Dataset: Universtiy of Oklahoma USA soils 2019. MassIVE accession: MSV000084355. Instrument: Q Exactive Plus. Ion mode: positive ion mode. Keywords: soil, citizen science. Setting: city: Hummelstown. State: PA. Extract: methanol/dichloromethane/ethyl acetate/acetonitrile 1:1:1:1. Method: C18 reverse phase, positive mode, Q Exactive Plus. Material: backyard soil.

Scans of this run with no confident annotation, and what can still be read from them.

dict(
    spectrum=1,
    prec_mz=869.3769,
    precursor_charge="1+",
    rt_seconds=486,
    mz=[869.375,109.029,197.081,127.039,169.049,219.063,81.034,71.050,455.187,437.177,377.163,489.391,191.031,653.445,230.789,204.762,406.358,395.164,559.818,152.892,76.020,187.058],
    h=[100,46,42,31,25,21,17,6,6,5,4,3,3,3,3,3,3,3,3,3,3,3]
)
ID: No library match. No formula scored well. Small ions: 81.034 C5H5O+, 71.050 C4H7O+.

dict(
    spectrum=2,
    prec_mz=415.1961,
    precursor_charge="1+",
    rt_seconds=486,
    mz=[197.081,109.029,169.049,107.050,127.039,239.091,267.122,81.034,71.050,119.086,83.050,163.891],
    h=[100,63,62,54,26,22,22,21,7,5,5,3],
    ion=["C10H13O4+","C6H5O2+","C8H9O4+","C7H7O+","C6H7O3+","C12H15O5+ (loss of C8H16O4)","C14H19O5+ (loss of C6H12O4)","C5H5O+","C4H7O+","C9H11+","C5H7O+",""]
)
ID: Tentative composition C20H31O9+.

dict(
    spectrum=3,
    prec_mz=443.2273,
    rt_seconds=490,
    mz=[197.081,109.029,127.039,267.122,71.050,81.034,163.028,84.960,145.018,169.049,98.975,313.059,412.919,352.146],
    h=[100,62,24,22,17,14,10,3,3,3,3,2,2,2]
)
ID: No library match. No formula scored well. Small ions: 81.034 C5H5O+, 71.050 C4H7O+.

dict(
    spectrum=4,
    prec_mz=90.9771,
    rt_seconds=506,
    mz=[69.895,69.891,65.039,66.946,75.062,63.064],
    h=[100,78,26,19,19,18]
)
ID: Reads as inorganic or metal-containing ion.

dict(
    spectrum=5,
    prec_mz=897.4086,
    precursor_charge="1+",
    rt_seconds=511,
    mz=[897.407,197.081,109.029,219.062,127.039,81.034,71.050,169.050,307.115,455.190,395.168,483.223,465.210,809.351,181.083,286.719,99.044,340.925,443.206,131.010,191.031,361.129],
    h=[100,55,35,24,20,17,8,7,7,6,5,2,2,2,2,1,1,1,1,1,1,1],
    ion=["C42H66NaO19+ (precursor)","C10H13O4+","C6H5O2+","C10H12NaO4+","C6H7O3+","C5H5O+","C4H7O+","C8H9O4+","C14H20NaO6+","","C18H28NaO8+","","","","","","","","","","",""]
)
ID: Tentative composition C42H66NaO19+.

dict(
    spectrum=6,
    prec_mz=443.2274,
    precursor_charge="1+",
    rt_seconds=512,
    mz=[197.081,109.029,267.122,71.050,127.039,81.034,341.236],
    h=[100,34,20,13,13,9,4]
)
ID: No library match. Tentative formulas, best first: C22H35O9+, score 0.79. If right, neutral C22H34O9, [M+H]+. Assuming C22H35O9+: assigned ions: 267.122 C14H19O5+, 197.081 C10H13O4+, 127.039 C6H7O3+, 109.029 C6H5O2+, 81.034 C5H5O+, 71.050 C4H7O+.

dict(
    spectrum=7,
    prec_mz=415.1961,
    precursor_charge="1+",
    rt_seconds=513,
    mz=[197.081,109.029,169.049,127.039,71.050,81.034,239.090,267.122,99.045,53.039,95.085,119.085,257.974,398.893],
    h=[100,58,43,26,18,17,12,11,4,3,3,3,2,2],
    ion=["C10H13O4+","C6H5O2+","C8H9O4+","C6H7O3+","C4H7O+","C5H5O+","","C14H19O5+ (loss of C6H12O4)","","","","","",""]
)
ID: Tentative composition C20H31O9+.

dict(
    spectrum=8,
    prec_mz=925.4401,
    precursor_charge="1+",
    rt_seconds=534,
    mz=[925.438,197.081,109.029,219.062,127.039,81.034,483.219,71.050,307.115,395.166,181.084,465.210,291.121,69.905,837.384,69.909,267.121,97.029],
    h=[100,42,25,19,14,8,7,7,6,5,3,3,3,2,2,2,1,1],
    ion=["C44H70NaO19+ (precursor)","C10H13O4+","C6H5O2+","C10H12NaO4+","C6H7O3+","C5H5O+","","C4H7O+","C14H20NaO6+","C27H23O3+","C8H14NaO3+","","C14H20NaO5+","","","","",""]
)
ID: C44H70NaO19+; most likely C44H70O19 as [M+Na]+. No structure assigned.
Structure candidates for C44H70O19 [M+Na]+, most likely first: CC(C)C(=O)OCC1OC(OC2(COC(=O)C(C)C)OC(COC(=O)C(C)C)C(OC(=O)C(C)C)C2OC(=O)C(C)C)C(OC(=O)C(C)C)C(OC(=O)C(C)C)C1OC(=O)C(C)C: 24%; CCCC(=O)OCC1OC(OC2C(COC(=O)CCC)OC(COC(=O)CCC)(OC(=O)CCC)C2OC(=O)CCC)C(OC(=O)CCC)C(OC(=O)CCC)C1OC(=O)CCC: 11%; CC(C)C(=O)OCC1OC(OC2C(COC(=O)C(C)C)OC(OC(=O)C(C)C)C(OC(=O)C(C)C)C2OC(=O)C(C)C)C(OC(=O)C(C)C)C(OC(=O)C(C)C)C1OC(=O)C(C)C: 8%; CC(C)C(=O)OCC1OC(OC2OC(COC(=O)C(C)C)C(OC(=O)C(C)C)C(OC(=O)C(C)C)C2OC(=O)C(C)C)C(OC(=O)C(C)C)C(OC(=O)C(C)C)C1OC(=O)C(C)C: 7%; CCCC(=O)OCC1OC(OC2(COC(=O)CCC)OC(COC(=O)CCC)C(OC(=O)CCC)C2OC(=O)CCC)C(OC(=O)CCC)C(OC(=O)CCC)C1OC(=O)CCC: 7%; something else: 43%

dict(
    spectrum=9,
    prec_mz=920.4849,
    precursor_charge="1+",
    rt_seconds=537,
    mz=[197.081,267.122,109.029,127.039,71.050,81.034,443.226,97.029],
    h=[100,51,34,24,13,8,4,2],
    ion=["C10H13O4+","C14H19O5+","C6H5O2+","C6H7O3+","C4H7O+","C5H5O+","",""]
)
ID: Tentatively CC(C)C(=O)OCC1OC(OC2C(COC(=O)C(C)C)OC(OC(=O)C(C)C)C(OC(=O)C(C)C)C2OC(=O)C(C)C)C(OC(=O)C(C)C)C(OC(=O)C(C)C)C1OC(=O)C(C)C or a related isomer (C44H70O19, [M+NH4]+).
Structure candidates for C44H70O19 [M+NH4]+, most likely first: CC(C)C(=O)OCC1OC(OC2(COC(=O)C(C)C)OC(COC(=O)C(C)C)C(OC(=O)C(C)C)C2OC(=O)C(C)C)C(OC(=O)C(C)C)C(OC(=O)C(C)C)C1OC(=O)C(C)C: 24%; CC(C)C(=O)OCC1OC(OC2OC(COC(=O)C(C)C)C(OC(=O)C(C)C)C(OC(=O)C(C)C)C2OC(=O)C(C)C)C(OC(=O)C(C)C)C(OC(=O)C(C)C)C1OC(=O)C(C)C: 11%; CC(C)C(=O)OCC1OC(OC2C(COC(=O)C(C)C)OC(OC(=O)C(C)C)C(OC(=O)C(C)C)C2OC(=O)C(C)C)C(OC(=O)C(C)C)C(OC(=O)C(C)C)C1OC(=O)C(C)C: 10%; CCCC(=O)OCC1OC(OC2C(COC(=O)CCC)OC(OC(=O)CCC)C(OC(=O)CCC)C2OC(=O)CCC)C(OC(=O)CCC)C(OC(=O)CCC)C1OC(=O)CCC: 6%; CCCC(=O)OCC1OC(OC2(COC(=O)CCC)OC(COC(=O)CCC)C(OC(=O)CCC)C2OC(=O)CCC)C(OC(=O)CCC)C(OC(=O)CCC)C1OC(=O)CCC: 6%; something else: 43%

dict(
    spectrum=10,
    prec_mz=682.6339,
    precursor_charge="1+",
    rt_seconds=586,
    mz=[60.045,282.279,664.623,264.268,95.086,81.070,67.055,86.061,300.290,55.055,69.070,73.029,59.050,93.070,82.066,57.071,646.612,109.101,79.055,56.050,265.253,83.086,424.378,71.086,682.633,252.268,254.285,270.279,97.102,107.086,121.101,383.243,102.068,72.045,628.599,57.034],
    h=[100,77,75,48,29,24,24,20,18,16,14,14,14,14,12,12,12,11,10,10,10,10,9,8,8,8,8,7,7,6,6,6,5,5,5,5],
    ion=["C2H6NO+","C18H36NO+","C42H82NO4+ (loss of H2O)","C18H34N+","C7H11+","C6H9+","C5H7+","C4H8NO+","C18H38NO2+","C4H7+","C5H9+","C3H5O2+","C3H7O+","C7H9+","C5H8N+","C4H9+","C42H80NO3+ (loss of 2 H2O)","C8H13+","C6H7+","C3H6N+","C18H33O+","C6H11+","C26H50NO3+","C5H11+","C42H84NO5+ (precursor)","C17H34N+","C17H36N+","C17H36NO+","C7H13+","C8H11+","C9H13+","","","C3H6NO+","","C3H5O+"]
)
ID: Tentatively the lipid Cer 42:1;O4 (C42H83NO5, [M+H]+).

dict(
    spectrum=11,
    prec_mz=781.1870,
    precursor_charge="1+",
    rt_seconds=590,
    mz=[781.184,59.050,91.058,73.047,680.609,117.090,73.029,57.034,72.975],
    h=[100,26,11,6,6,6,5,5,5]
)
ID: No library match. No formula scored well. Small ions: 73.029 C3H5O2+, 59.050 C3H7O+, 57.034 C3H5O+.

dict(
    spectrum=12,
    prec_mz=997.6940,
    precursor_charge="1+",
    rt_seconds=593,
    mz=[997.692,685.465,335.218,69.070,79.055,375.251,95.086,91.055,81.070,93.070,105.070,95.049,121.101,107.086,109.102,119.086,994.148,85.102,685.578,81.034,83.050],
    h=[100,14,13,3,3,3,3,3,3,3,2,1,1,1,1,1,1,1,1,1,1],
    ion=["C57H98NaO12+ (precursor)","C39H66NaO8+","C18H32NaO4+","C5H9+","C6H7+","C21H36NaO4+","C7H11+","C7H7+","C6H9+","C7H9+","C8H9+","C6H7O+","C9H13+","C8H11+","C8H13+","C9H11+","","C6H13+","","",""]
)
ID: Tentative composition C57H98NaO12+.

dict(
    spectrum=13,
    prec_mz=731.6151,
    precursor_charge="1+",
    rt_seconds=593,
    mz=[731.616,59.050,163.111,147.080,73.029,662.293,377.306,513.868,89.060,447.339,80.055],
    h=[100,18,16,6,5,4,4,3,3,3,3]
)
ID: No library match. Tentative formulas, best first: C41H83N2O8+, score 0.37; C46H83O6+, score 0.15. Small ions: 89.060 C4H9O2+, 73.029 C3H5O2+, 59.050 C3H7O+.

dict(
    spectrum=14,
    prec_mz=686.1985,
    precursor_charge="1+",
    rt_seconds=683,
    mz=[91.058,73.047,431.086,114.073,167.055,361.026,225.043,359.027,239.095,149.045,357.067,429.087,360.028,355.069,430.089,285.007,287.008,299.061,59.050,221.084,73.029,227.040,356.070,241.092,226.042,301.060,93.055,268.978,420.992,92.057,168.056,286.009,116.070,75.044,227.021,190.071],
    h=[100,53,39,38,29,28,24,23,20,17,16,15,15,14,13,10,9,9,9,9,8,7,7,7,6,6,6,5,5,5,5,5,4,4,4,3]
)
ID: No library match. No formula scored well. Small ions: 93.055 C3H9O3+, 73.029 C3H5O2+, 59.050 C3H7O+.

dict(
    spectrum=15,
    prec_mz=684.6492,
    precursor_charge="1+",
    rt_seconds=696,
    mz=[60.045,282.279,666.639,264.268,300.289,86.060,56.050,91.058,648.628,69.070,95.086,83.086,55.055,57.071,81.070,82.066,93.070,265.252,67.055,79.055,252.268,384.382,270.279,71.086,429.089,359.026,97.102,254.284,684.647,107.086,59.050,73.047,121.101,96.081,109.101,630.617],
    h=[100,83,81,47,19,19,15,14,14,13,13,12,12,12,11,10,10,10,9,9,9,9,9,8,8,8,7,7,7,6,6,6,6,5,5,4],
    ion=["C2H6NO+","C18H36NO+","C42H84NO4+ (loss of H2O)","C18H34N+","C18H38NO2+","C4H8NO+","C3H6N+","","C42H82NO3+ (loss of 2 H2O)","C5H9+","C7H11+","C6H11+","C4H7+","C4H9+","C6H9+","C5H8N+","C7H9+","C18H33O+","C5H7+","C6H7+","C17H34N+","","C17H36NO+","C5H11+","","","C7H13+","C17H36N+","C42H86NO5+ (precursor)","C8H11+","C3H7O+","","C9H13+","C6H10N+","C8H13+","C42H80NO2+ (loss of 3 H2O)"]
)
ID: C42H86NO5+; most likely C42H85NO5 as [M+H]+. No structure assigned.

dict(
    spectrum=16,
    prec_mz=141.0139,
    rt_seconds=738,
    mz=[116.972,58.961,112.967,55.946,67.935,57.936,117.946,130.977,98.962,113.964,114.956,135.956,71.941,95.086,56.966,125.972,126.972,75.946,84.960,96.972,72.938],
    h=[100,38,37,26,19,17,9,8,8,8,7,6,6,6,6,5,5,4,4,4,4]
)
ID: Reads as inorganic or metal-containing ion.
